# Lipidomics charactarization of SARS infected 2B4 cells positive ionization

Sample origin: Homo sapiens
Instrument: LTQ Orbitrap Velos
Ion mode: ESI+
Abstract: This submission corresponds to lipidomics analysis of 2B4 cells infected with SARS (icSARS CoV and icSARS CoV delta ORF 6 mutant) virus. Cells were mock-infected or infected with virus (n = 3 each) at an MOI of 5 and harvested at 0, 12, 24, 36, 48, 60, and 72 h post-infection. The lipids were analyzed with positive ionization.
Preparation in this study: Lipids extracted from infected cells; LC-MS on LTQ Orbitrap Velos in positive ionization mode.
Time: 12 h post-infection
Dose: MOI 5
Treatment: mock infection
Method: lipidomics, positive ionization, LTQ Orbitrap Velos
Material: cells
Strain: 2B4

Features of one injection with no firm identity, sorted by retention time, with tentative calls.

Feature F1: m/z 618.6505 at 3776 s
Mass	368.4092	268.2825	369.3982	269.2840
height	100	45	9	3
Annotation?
Composition C42H84NO+; not identified further. This scan alone may not settle the call.

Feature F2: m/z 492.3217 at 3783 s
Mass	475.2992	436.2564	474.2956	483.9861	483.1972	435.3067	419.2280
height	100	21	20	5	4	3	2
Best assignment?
Ion formula probably C28H47NO4P+. This ion alone may not settle the call.

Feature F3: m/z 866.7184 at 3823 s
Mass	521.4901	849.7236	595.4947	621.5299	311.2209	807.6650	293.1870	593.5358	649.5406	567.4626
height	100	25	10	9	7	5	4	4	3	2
ann	C34H65O3+	-	C39H65NO3+•	-	C18H31O4+	-	-	-	-	-
Which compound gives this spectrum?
Ion formula probably C55H96NO6+.

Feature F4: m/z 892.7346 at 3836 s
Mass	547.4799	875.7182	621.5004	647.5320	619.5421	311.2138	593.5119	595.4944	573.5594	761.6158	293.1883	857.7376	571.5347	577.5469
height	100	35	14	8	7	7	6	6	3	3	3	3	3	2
ann	-	-	-	-	C43H71O2+	-	C37H69O5+	-	-	-	-	-	-	-
Which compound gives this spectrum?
Composition C57H98NO6+; not identified further. Likely class: Glycerolipids. This scan alone may not settle the call. (p = 0.98)

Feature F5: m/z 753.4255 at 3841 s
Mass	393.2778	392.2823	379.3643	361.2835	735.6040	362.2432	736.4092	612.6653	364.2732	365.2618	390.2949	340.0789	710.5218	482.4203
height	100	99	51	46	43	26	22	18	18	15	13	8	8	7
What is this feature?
Ranked ion formulas (unconfirmed): C40H62N2NaO10+ (score 0.12, explains 62%). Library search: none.

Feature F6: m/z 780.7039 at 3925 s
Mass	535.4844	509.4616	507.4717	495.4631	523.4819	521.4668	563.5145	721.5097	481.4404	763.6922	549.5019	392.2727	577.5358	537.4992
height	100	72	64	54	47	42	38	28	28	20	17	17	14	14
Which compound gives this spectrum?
Ion formula probably C48H94NO6+.

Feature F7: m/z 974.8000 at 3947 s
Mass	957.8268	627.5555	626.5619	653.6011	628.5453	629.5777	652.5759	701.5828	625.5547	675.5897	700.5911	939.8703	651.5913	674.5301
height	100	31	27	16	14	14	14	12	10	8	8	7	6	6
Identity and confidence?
Ion formula probably C63H106NO6+. The selected precursor is its M+2 isotope peak. (p = 0.67)

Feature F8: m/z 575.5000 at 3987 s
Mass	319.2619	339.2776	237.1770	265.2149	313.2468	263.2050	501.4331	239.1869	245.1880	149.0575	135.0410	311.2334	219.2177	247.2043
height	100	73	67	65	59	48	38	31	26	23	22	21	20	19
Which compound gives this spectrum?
Ion formula probably C37H67O4+.

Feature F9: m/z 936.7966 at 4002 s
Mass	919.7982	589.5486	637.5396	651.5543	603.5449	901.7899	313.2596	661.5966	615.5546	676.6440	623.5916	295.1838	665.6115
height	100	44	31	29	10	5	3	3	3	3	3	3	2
ann	C60H105NO5+•	-	C39H73O6+	C40H75O6+	-	-	-	-	-	-	-	-	-
Annotation?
Ion formula probably C60H106NO6+. This scan alone may not settle the call. (p = 0.71)

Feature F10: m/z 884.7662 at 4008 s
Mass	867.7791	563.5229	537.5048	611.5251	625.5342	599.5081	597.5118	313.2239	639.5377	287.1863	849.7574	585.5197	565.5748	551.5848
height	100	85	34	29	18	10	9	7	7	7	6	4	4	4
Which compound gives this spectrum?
Ion formula probably C56H102NO6+.

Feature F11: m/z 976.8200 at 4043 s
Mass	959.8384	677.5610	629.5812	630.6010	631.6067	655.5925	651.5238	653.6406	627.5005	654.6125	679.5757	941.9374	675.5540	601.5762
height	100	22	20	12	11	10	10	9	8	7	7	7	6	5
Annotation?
Ion formula probably C63H108NO6+. The selected precursor is its M+2 isotope peak.

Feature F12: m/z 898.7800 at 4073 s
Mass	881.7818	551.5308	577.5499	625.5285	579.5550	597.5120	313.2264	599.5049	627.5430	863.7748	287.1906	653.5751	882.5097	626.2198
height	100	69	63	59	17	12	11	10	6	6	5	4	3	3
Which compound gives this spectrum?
Ion formula probably C57H104NO6+. This scan alone may not settle the call.

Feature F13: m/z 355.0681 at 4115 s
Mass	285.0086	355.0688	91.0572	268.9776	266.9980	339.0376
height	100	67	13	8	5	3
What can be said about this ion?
Reads as siloxane background ion. (p = 0.95)

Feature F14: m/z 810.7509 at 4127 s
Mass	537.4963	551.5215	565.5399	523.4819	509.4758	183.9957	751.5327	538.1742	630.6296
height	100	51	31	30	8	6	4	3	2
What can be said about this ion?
Composition C50H100NO6+; not identified further.

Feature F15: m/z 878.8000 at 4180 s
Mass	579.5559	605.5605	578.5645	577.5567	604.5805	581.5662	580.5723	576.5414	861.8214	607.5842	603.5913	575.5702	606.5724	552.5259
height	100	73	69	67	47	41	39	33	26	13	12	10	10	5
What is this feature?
Ion formula probably C55H106NO6+. The selected precursor is its M+2 isotope peak.

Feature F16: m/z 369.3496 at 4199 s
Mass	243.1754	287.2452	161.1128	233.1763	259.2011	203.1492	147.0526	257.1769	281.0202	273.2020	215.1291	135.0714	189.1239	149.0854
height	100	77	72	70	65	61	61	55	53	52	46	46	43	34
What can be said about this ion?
Composition C27H45+; not identified further. This scan alone may not settle the call. Much of the strong signal is not assigned to this ion.

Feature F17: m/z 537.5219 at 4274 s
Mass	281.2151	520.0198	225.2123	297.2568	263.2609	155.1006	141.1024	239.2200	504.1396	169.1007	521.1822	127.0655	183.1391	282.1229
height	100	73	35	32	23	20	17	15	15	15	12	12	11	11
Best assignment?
Fragments with one fitting formula: 169.1007 C13H13+, 141.1024 C7H13N2O+. No confident formula. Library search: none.

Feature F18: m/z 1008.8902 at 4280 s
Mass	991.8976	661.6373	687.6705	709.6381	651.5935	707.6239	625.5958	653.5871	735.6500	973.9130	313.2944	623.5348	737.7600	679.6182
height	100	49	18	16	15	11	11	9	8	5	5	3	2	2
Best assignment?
Ion formula probably C65H118NO6+.

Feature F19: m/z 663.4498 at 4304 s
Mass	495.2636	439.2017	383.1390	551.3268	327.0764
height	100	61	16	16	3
ann	C30H40O4P+ (C12H24 lost)	C26H32O4P+	C22H24O4P+	C34H48O4P+ (C8H16 lost)	-
What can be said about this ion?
[M+H]+ of C42H63O4P; probably Tris(2,4-di-tert-butylphenyl)phosphate, CC(C)(C)c1ccc(OP(=O)(Oc2ccc(C(C)(C)C)cc2C(C)(C)C)Oc2ccc(C(C)(C)C)cc2C(C)(C)C)c(C(C)(C)C)c1 or a near isomer. Likely class: Organic phosphoric acids and derivatives. (p = 0.83).
Structure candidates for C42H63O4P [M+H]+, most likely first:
Tris(2,4-di-tert-butylphenyl)phosphate, CC(C)(C)c1ccc(OP(=O)(Oc2ccc(C(C)(C)C)cc2C(C)(C)C)Oc2ccc(C(C)(C)C)cc2C(C)(C)C)c(C(C)(C)C)c1 (0.43)
tris(3,5-ditert-butylphenyl) phosphate, CC(C)(C)c1cc(OP(=O)(Oc2cc(C(C)(C)C)cc(C(C)(C)C)c2)Oc2cc(C(C)(C)C)cc(C(C)(C)C)c2)cc(C(C)(C)C)c1 (0.03)
other (0.54)

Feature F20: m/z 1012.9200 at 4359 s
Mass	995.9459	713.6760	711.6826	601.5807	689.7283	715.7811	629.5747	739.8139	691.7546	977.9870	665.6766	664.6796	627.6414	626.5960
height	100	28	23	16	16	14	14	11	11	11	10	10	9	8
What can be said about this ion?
Ion formula probably C65H122NO6+.

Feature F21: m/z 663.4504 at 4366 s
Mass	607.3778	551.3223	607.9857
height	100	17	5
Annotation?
Composition C42H64O4P+; not identified further. This scan alone may not settle the call. Much of the strong signal is not assigned to this ion.

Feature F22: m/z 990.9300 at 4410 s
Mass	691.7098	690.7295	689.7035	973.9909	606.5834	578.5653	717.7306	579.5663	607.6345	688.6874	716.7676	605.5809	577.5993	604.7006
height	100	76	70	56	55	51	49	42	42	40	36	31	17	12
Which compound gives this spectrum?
Ion formula probably C63H122NO6+. The selected precursor is its M+2 isotope peak.

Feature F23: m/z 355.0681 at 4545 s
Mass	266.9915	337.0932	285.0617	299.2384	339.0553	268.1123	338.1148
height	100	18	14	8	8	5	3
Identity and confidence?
Reads as siloxane background ion. This scan alone may not settle the call. (p = 0.93)

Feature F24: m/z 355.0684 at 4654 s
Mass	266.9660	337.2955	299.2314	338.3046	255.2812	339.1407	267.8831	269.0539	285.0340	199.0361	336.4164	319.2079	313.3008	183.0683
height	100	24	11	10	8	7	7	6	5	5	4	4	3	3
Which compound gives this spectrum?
Reads as siloxane background ion. This scan alone may not settle the call. (p = 0.93)

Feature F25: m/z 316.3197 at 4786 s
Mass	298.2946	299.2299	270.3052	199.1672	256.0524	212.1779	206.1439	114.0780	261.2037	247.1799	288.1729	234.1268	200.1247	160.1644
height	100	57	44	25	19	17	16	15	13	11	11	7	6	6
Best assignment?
Ion formula probably C19H42NO2+.

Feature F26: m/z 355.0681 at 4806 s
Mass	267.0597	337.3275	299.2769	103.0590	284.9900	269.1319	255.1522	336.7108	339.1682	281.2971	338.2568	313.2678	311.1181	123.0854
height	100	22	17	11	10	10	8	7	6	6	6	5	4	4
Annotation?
Reads as siloxane background ion. This scan alone may not settle the call. (p = 0.93)

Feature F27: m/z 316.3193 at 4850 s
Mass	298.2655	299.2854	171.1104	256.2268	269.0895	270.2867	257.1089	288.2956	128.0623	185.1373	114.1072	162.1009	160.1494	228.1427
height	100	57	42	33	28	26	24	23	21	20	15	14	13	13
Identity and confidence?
Ion formula probably C19H42NO2+. This scan alone may not settle the call.

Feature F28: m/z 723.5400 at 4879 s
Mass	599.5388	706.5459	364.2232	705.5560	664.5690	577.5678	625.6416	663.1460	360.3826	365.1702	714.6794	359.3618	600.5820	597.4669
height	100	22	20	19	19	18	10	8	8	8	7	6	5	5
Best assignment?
Ranked ion formulas (unconfirmed): C41H76N2O6P+ (score 0.11, explains 43%). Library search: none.

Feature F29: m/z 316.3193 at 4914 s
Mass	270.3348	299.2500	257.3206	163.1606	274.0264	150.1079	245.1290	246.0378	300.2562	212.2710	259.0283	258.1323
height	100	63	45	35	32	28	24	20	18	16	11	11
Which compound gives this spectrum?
Ion formula probably C19H42NO2+.
